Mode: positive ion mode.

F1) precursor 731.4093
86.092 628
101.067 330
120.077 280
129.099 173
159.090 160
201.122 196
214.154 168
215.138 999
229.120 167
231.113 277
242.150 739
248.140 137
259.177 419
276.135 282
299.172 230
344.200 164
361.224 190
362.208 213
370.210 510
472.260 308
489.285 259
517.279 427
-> Likely formula C35H54N8O9 ([M+H]+, ion C35H55N8O9+). Eluted at 273 s.
Peak assignments: m/z 214.154 C10H20N3O2+; m/z 215.138 C10H19N2O3+; m/z 229.120 C11H13N6+; m/z 231.113 C13H15N2O2+; m/z 242.150 C11H20N3O3+; m/z 248.140 C13H18N3O2+; m/z 276.135 C14H18N3O3+; m/z 344.200 C24H26NO+; m/z 361.224 C19H29N4O3+; m/z 517.279 C29H41O8+

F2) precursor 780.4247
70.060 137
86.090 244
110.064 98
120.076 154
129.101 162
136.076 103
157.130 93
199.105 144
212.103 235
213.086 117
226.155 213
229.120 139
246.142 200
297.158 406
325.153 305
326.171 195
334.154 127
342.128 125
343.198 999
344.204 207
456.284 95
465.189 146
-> No confident formula. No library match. Eluted at 270 s.

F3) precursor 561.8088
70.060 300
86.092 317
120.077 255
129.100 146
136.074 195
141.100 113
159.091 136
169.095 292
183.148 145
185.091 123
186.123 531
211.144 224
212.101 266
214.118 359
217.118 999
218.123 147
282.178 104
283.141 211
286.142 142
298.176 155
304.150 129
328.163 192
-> Low-mass fragments fit 159.091 C10H11N2+. No confident formula. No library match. Eluted at 247 s.

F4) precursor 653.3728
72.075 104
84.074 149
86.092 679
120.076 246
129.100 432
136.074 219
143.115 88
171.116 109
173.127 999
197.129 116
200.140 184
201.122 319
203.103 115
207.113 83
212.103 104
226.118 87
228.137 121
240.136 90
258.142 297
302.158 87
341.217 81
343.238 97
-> Low-mass fragments fit 171.116 C13H15+. No confident formula. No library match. Eluted at 251 s.

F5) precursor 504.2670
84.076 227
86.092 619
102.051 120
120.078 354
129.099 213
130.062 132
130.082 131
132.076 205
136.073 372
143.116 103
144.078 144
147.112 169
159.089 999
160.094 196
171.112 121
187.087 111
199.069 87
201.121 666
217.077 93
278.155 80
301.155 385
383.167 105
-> Low-mass fragments fit 147.112 C6H15N2O2+. No confident formula. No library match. Eluted at 258 s.

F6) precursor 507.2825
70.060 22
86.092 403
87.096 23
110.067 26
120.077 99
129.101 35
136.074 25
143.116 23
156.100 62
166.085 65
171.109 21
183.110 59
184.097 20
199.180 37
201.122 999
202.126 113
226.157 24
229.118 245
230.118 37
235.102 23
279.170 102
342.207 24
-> [M+H]+ of C25H38N4O7; a weak lead is CC(C)CC(NC(=O)C(NC(=O)C(N)CCC(=O)O)C(C)C)C(=O)NC(Cc1ccccc1)C(=O)O or something close to it. Eluted at 278 s.
Peak assignments: m/z 166.085 C9H12NO2+; m/z 229.118 C10H17N2O4+; m/z 279.170 C15H23N2O3+

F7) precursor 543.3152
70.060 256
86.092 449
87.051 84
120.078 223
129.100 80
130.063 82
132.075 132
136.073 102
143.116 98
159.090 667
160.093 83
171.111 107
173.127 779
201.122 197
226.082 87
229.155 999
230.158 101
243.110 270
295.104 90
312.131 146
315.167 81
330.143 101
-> Likely formula C24H42N6O8 ([M+H]+, ion C24H43N6O8+). Eluted at 271 s.
Peak assignments: m/z 226.082 C9H12N3O4+; m/z 229.155 C11H21N2O3+; m/z 312.131 C14H20N2O6+•; m/z 330.143 C14H22N2O7+•

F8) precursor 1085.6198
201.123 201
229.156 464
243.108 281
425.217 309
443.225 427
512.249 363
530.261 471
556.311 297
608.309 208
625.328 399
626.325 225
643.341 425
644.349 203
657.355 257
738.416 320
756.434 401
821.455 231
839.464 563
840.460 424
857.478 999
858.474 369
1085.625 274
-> Best ion formula, uncertain: C48H85N12O16+. Another ion of the same compound would help confirm this. Eluted at 271 s.
Peak assignments: m/z 229.156 C14H19N3+•; m/z 1085.625 C48H85N12O16+ precursor

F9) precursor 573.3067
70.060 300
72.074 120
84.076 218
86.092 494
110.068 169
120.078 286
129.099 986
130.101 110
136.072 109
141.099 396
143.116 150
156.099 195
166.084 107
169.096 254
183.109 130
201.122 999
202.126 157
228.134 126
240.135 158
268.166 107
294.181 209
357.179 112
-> No confident formula. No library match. Eluted at 270 s.

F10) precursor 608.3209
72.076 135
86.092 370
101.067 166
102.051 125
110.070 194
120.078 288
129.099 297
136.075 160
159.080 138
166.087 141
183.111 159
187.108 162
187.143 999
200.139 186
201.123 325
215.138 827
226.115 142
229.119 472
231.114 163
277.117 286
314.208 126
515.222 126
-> Low-mass fragments fit 166.087 C9H12NO2+. No confident formula. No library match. Eluted at 250 s.

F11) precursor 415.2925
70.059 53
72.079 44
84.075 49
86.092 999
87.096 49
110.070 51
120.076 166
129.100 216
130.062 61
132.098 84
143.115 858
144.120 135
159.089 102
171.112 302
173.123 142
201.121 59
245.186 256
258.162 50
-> Best ion formula, uncertain: C20H39N4O5+. This spectrum alone may not be enough to confirm it. Eluted at 265 s.

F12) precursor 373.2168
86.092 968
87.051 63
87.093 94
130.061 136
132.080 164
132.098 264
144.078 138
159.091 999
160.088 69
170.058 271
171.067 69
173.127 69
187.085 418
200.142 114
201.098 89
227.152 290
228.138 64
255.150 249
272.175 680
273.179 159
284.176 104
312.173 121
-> Low-mass fragments fit 159.091 C10H11N2+, 132.080 C9H10N+. No confident formula. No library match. Eluted at 285 s.

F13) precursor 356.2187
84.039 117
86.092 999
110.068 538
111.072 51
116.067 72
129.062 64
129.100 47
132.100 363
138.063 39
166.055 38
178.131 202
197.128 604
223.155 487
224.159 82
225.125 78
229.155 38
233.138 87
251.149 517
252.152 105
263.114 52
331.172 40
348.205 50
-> Best ion formula, uncertain: C17H30N3O5+. Eluted at 257 s.

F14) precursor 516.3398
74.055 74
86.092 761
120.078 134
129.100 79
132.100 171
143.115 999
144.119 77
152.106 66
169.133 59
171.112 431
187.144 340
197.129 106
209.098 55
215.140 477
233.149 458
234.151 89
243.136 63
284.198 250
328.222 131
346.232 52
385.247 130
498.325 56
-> Likely formula C24H45N5O7 ([M+H]+, ion C24H46N5O7+). Class: Carboxylic acids and derivatives. Eluted at 268 s.
Peak assignments: m/z 152.106 C9H14NO+; m/z 169.133 C9H17N2O+; m/z 171.112 C8H15N2O2+; m/z 187.144 C9H19N2O2+; m/z 197.129 C10H17N2O2+; m/z 215.140 C10H19N2O3+; m/z 233.149 C10H21N2O4+; m/z 243.136 C16H19O2+; m/z 328.222 C16H30N3O4+ (loss of C8H16N2O3); m/z 346.232 C16H32N3O5+ (loss of C8H14N2O2); m/z 385.247 C23H33N2O3+ (loss of CH13N3O4); m/z 498.325 C24H44N5O6+ (loss of H2O)

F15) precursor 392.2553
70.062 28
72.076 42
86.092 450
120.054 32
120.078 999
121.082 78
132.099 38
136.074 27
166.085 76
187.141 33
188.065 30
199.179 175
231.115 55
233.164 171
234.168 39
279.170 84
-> [M+H]+ of C21H33N3O4; a weak lead is Leu-Ile-Phe, CCC(C)C(NC(=O)C(N)CC(C)C)C(=O)NC(Cc1ccccc1)C(=O)O or something close to it. This scan alone may not settle the call. Eluted at 265 s.
Peak assignments: m/z 166.085 C9H12NO2+; m/z 233.164 C14H21N2O+ (loss of C7H13NO3); m/z 279.170 C15H23N2O3+ (loss of C6H11NO)
Chance of each structure for C21H33N3O4 [M+H]+: Leu-Leu-Phe, CC(C)CC(N)C(=O)NC(CC(C)C)C(=O)NC(Cc1ccccc1)C(=O)O: 0.13; Ile-Leu-Phe, CCC(C)C(N)C(=O)NC(CC(C)C)C(=O)NC(Cc1ccccc1)C(=O)O: 0.05; Ile-Ile-Phe, CCC(C)C(N)C(=O)NC(C(=O)NC(Cc1ccccc1)C(=O)O)C(C)CC: 0.03; Leu-Ile-Phe, CCC(C)C(NC(=O)C(N)CC(C)C)C(=O)NC(Cc1ccccc1)C(=O)O: 0.03; not listed: 0.76

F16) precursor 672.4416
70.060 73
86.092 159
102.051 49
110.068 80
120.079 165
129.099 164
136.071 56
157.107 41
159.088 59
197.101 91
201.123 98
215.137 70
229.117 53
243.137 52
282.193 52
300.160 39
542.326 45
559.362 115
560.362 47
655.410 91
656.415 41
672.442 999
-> Losses from the precursor: NH3 to 655.410. Low-mass fragments fit 157.107 C6H13N4O+. No confident formula. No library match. Eluted at 248 s.

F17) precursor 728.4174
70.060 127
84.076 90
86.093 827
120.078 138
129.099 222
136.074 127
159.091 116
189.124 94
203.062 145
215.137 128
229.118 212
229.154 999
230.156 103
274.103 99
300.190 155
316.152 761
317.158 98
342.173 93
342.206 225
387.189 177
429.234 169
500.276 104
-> Best ion formula, uncertain: C33H58N7O11+. Another ion of the same compound would help confirm this. Eluted at 268 s.
Peak assignments: m/z 159.091 C10H11N2+; m/z 189.124 C8H17N2O3+; m/z 229.154 C11H21N2O3+; m/z 300.190 C14H26N3O4+; m/z 342.173 C9H24N7O7+; m/z 342.206 C21H28NO3+

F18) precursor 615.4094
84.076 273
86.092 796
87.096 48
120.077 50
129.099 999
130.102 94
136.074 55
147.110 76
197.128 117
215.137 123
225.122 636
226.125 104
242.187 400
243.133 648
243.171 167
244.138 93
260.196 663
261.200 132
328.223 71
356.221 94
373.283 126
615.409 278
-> Likely formula C29H54N6O8 ([M+H]+, ion C29H55N6O8+). Class: Carboxylic acids and derivatives. Eluted at 274 s.
Peak assignments: m/z 197.128 C10H17N2O2+; m/z 225.122 C11H17N2O3+; m/z 243.171 C12H23N2O3+; m/z 260.196 C12H26N3O3+; m/z 328.223 C16H30N3O4+; m/z 615.409 C29H55N6O8+ precursor

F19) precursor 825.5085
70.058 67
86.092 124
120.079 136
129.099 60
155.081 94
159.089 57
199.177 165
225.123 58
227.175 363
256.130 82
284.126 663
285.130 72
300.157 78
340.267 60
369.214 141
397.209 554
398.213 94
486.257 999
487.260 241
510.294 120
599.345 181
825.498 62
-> Best ion formula, uncertain: C39H69N8O11+. Eluted at 281 s.
Peak assignments: m/z 155.081 C7H11N2O2+; m/z 225.123 C11H17N2O3+; m/z 227.175 C12H23N2O2+; m/z 284.126 C13H14N7O+; m/z 340.267 C12H34N7O4+; m/z 825.498 C39H69N8O11+ precursor

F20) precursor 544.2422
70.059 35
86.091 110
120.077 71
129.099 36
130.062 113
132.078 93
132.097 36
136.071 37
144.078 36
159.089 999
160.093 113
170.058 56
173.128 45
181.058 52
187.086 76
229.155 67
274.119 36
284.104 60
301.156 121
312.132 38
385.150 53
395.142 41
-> Best ion formula, uncertain: C26H34N5O8+. Eluted at 272 s.
Peak assignments: m/z 173.128 C8H17N2O2+; m/z 187.086 C11H11N2O+; m/z 229.155 C11H21N2O3+; m/z 301.156 C17H21N2O3+; m/z 385.150 C19H21N4O5+ (loss of C7H13NO3)

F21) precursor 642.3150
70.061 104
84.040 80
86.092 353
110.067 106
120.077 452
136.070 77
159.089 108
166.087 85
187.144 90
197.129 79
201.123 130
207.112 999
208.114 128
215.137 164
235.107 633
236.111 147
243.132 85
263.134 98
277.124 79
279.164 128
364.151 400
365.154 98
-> Likely formula C32H43N5O9 ([M+H]+, ion C32H44N5O9+). Eluted at 288 s.
Peak assignments: m/z 187.144 C9H19N2O2+; m/z 197.129 C10H17N2O2+; m/z 207.112 C11H15N2O2+; m/z 235.107 C12H15N2O3+; m/z 263.134 C9H19N4O5+; m/z 279.164 C10H23N4O5+

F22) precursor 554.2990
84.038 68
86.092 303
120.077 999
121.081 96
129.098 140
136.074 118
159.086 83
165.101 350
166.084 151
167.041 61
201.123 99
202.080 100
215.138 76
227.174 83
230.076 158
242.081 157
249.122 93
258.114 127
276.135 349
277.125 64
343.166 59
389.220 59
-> Best ion formula, uncertain: C29H40N5O6+. Eluted at 284 s.
Peak assignments: m/z 165.101 C9H13N2O+; m/z 166.084 C7H10N4O+•; m/z 215.138 C10H19N2O3+; m/z 227.174 C12H23N2O2+; m/z 230.076 C8H12N3O5+; m/z 242.081 C14H12NO3+; m/z 249.122 C13H17N2O3+; m/z 258.114 C18H14N2+•; m/z 343.166 C19H23N2O4+

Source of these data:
Sample origin: Homo sapiens
Instrument: maXis
Study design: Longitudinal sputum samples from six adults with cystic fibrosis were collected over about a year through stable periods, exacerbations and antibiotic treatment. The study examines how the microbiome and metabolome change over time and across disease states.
Material: sputum
Method: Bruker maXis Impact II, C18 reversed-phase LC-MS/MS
Clinical group: cystic fibrosis
Extract: ethyl acetate and methanol
Project: Longitudinal CF Sputum Samples
